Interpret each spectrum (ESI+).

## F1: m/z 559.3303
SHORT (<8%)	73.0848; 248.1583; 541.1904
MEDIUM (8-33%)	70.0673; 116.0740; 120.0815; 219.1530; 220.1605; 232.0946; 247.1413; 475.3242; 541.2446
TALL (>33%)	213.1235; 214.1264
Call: C29H44N5O6+; most likely C29H43N5O6 as [M+H]+. No structure assigned. Likely class: Polypeptides. The selected precursor is its M+1 isotope peak. Confidence 0.84. RT 677 s.

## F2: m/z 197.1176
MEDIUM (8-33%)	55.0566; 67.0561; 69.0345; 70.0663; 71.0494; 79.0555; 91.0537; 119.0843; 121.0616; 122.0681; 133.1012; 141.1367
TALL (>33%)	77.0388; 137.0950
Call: Losses from the precursor: CH2O2 + H2O to 133.1012. Fragments with one fitting formula: 133.1012 C10H13+, 79.0555 C6H7+, 77.0388 C6H5+, 69.0345 C4H5O+. RT 678 s.

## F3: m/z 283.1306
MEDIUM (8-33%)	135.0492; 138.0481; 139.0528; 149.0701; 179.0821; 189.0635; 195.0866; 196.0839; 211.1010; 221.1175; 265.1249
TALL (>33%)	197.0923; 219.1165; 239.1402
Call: Losses from the precursor: CH2O2 + H2O to 219.1165. RT 680 s.

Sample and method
Source given for the study: vinegar
Mass spectrometer: Agilent 5977B,  TripleTOF5600
Material: commercial vinegar
Title: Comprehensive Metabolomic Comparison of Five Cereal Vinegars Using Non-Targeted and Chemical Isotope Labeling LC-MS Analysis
